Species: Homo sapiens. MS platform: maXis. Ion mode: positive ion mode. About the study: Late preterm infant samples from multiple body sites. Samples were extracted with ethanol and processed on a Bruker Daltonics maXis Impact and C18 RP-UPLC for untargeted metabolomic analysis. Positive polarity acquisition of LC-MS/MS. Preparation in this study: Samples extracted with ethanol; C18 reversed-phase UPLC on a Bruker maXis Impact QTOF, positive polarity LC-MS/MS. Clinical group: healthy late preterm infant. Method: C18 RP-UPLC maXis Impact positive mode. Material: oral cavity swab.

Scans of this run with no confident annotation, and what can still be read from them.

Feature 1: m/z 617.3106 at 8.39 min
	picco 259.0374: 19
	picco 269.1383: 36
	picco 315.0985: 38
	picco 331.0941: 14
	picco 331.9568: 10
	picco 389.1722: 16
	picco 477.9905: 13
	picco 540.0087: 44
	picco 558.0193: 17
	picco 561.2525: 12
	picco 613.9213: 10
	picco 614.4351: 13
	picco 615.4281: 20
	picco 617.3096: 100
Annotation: Losses from the precursor: C4H8 to 561.2525.

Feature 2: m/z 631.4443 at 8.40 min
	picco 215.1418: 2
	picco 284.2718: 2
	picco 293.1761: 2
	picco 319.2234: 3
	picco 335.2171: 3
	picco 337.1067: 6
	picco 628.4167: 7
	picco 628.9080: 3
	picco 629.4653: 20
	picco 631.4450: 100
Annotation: Ion formula probably C32H64NaO10+. This ion alone may not settle the call.

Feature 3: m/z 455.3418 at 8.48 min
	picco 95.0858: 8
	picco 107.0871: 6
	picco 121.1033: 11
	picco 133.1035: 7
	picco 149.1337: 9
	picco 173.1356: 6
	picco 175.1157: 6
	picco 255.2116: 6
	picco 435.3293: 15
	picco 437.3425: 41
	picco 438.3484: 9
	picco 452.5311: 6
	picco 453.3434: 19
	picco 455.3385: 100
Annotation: Small ions: 121.1033 C9H13+, 107.0871 C8H11+.

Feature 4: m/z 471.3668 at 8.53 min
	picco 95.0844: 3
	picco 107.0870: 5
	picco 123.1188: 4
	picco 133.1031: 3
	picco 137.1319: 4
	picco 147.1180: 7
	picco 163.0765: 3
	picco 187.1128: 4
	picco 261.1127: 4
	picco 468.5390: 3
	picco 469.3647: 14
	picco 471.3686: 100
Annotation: Small ions: 123.1188 C9H15+, 107.0870 C8H11+.

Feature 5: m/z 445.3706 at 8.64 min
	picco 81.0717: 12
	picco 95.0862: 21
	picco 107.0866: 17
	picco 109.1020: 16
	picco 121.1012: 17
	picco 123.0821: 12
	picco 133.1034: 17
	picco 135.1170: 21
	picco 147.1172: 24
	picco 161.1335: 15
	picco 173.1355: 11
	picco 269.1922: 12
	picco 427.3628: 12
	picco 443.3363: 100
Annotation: Ion formula probably C29H49O3+. (p = 0.55).
Fragment ions: 81.0717: C6H9+ | 95.0862: C7H11+ | 107.0866: C8H11+ | 109.1020: C8H13+ | 121.1012: C9H13+ | 123.0821: C8H11O+ | 133.1034: C10H13+ | 135.1170: C10H15+ | 147.1172: C11H15+ | 161.1335: C12H17+ | 427.3628: C29H47O2+ loss of H2O

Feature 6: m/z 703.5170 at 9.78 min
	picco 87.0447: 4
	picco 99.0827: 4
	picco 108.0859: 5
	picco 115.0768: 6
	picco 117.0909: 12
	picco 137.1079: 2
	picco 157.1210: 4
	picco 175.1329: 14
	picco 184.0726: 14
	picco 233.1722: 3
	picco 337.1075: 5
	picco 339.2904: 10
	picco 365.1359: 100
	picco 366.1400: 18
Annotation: Ion formula probably C40H72NaO8+. This ion alone may not settle the call.

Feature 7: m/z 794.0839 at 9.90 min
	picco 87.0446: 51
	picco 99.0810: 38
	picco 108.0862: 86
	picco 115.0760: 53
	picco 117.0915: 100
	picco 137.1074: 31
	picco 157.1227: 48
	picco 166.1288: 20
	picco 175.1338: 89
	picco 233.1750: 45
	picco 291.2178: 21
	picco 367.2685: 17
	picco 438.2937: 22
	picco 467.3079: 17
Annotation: Small ions: 87.0446 C4H7O2+.
